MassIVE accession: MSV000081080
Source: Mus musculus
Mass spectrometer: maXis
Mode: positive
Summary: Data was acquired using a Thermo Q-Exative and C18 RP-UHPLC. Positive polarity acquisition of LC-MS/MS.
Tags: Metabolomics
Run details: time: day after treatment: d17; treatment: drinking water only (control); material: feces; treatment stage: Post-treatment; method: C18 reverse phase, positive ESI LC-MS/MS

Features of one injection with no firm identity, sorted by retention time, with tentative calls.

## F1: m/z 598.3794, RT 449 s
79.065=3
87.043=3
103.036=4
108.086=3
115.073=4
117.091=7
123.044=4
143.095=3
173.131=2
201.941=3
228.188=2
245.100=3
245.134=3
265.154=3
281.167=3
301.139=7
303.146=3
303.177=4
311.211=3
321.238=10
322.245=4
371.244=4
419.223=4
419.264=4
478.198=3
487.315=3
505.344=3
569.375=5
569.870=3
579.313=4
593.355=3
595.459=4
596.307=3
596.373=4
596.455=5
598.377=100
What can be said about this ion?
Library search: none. No formula scored well. Low-mass fragments fit 117.091 C6H13O2+, 87.043 C4H7O2+.

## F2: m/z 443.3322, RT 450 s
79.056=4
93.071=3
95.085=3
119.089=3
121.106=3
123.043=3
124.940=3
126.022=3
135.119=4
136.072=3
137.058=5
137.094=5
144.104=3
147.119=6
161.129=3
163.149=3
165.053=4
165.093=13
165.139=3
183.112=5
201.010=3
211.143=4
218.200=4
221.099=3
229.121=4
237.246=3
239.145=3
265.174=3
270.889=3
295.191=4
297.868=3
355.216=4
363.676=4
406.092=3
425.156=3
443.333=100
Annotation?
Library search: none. No formula scored well. Low-mass fragments fit 165.139 C10H17N2+, 95.085 C7H11+, 93.071 C7H9+.

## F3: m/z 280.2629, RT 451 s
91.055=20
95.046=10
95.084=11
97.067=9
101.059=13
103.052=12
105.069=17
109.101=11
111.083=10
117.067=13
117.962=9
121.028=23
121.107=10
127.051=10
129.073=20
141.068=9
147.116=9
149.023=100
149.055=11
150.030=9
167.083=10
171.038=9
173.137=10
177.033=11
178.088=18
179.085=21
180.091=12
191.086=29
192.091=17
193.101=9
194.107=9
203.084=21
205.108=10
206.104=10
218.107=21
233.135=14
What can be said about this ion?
Tentative composition C18H34NO+. Much of the strong signal is not assigned to this ion.

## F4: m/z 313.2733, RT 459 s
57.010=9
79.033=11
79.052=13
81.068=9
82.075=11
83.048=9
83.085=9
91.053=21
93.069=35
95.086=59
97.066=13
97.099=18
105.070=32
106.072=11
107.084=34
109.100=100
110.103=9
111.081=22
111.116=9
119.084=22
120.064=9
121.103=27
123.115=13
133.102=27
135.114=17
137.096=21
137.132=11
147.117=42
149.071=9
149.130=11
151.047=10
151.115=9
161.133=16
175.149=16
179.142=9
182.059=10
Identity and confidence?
C19H37O3+; most likely C19H36O3 as [M+H]+. No structure assigned. Confidence 0.76.
Assigned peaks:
- 147.117 C11H15+
- 137.132 C10H17+
- 137.096 C9H13O+
- 119.084 C9H11+
- 111.116 C8H15+
- 111.081 C7H11O+
- 109.100 C8H13+
- 107.084 C8H11+
- 105.070 C8H9+
- 95.086 C7H11+
- 93.069 C7H9+
- 83.085 C6H11+
- 83.048 C5H7O+
- 81.068 C6H9+

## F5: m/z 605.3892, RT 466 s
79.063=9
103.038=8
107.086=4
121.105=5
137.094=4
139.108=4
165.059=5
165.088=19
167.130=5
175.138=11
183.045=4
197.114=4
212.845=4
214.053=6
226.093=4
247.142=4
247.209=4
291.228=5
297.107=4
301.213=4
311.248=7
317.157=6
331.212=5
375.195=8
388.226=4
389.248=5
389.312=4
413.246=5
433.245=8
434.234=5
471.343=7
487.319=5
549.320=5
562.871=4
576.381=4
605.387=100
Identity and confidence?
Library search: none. No formula scored well. Low-mass fragments fit 107.086 C8H11+, 103.038 C4H7O3+.

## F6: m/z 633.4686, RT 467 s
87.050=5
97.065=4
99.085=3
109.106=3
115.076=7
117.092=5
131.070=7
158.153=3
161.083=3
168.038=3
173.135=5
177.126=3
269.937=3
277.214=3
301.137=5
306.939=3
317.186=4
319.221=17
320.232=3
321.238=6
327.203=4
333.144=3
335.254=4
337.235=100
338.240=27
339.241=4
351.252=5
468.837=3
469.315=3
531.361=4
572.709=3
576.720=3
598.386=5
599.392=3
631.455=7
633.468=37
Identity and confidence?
Tentative composition C36H66NaO7+. This scan alone may not settle the call. Confidence 0.68.
Assigned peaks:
- 633.468 C36H66NaO7+ (precursor)
- 531.361 C30H52NaO6+
- 321.238 C18H34NaO3+
- 131.070 C6H11O3+
- 117.092 C6H13O2+
- 115.076 C6H11O2+

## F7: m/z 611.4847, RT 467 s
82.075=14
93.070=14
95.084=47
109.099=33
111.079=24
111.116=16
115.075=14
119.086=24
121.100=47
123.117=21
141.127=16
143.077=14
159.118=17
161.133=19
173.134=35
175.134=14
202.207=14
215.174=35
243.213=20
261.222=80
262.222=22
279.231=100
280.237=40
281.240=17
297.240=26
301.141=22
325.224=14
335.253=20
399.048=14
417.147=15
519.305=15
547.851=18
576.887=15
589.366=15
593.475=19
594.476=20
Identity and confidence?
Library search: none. No formula scored well. Mass differences fit H2O to 593.475. Low-mass fragments fit 161.133 C12H17+, 123.117 C9H15+, 119.086 C9H11+, 111.116 C8H15+, 93.070 C7H9+.

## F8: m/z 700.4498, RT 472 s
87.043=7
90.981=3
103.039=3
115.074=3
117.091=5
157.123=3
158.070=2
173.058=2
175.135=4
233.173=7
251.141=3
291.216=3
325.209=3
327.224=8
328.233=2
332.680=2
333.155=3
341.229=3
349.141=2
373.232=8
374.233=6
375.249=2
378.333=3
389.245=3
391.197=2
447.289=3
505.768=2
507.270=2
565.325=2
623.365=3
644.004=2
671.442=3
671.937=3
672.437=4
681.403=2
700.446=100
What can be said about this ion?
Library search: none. No formula scored well. Low-mass fragments fit 157.123 C9H17O2+, 103.039 C4H7O3+, 87.043 C4H7O2+.

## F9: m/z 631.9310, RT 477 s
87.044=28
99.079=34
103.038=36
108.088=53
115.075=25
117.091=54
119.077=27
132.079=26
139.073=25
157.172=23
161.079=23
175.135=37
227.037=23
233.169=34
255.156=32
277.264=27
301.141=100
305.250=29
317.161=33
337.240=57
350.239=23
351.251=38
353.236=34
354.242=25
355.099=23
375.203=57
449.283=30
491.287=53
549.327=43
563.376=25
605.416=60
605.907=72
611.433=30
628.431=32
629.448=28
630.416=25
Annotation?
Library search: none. No formula scored well. Low-mass fragments fit 117.091 C6H13O2+, 103.038 C4H7O3+, 87.044 C4H7O2+.

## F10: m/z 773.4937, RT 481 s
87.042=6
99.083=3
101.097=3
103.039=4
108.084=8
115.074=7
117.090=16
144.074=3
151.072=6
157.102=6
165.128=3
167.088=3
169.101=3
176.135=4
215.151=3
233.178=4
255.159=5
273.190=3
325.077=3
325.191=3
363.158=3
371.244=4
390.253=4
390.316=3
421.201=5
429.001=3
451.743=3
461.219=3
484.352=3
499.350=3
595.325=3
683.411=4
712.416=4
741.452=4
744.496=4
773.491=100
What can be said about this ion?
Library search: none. No formula scored well. Low-mass fragments fit 169.101 C13H13+, 103.039 C4H7O3+.

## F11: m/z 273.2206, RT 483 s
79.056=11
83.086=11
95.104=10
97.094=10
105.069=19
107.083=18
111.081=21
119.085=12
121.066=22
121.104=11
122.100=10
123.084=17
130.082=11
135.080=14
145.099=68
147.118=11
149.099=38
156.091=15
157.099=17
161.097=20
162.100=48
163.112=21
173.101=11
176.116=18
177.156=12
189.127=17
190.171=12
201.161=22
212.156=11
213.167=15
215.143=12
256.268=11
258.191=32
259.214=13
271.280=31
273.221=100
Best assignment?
Composition C19H29O+; not identified further. Much of the strong signal is not assigned to this ion.

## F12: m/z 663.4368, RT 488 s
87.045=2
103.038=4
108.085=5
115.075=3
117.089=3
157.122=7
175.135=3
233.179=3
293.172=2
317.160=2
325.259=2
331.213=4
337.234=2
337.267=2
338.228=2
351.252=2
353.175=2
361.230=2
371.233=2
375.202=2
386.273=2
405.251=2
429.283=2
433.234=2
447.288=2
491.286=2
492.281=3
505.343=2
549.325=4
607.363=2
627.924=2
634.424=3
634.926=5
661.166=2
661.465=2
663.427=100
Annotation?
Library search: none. No formula scored well. Low-mass fragments fit 103.038 C4H7O3+, 87.045 C4H7O2+.

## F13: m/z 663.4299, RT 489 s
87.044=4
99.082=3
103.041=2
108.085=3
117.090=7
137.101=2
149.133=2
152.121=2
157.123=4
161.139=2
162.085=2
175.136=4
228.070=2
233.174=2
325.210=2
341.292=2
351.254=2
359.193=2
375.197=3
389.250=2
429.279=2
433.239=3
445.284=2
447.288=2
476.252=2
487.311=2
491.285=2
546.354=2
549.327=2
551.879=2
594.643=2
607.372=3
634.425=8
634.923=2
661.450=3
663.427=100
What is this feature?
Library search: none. No formula scored well. Low-mass fragments fit 161.139 C6H17N4O+, 149.133 C11H17+, 87.044 C4H7O2+.

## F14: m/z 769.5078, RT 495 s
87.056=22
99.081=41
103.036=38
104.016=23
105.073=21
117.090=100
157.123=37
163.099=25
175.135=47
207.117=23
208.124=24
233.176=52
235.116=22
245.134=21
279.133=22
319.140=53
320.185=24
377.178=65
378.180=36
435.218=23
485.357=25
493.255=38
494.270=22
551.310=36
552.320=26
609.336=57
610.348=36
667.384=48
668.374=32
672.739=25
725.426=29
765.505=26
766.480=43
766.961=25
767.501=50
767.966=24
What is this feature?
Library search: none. No formula scored well. Low-mass fragments fit 157.123 C9H17O2+, 99.081 C6H11O+, 87.056 C3H7N2O+.

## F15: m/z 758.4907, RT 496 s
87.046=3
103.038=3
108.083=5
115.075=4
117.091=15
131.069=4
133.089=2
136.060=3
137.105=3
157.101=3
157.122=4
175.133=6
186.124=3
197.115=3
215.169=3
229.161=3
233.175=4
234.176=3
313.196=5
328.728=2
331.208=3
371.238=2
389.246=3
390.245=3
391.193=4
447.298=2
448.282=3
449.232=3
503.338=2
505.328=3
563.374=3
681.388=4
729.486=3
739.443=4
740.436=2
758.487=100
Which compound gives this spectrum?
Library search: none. No formula scored well. Low-mass fragments fit 157.101 C12H13+, 103.038 C4H7O3+.

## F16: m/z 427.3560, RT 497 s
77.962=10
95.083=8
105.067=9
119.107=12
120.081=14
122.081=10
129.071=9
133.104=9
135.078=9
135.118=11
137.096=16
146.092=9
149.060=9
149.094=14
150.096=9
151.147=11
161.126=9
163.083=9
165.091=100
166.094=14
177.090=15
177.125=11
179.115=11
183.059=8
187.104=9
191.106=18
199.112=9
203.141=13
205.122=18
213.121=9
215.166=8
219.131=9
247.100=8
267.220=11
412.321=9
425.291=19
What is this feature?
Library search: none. No formula scored well. Low-mass fragments fit 129.071 C10H9+, 122.081 C4H12NO3+, 120.081 C8H10N+, 119.107 C6H15O2+.
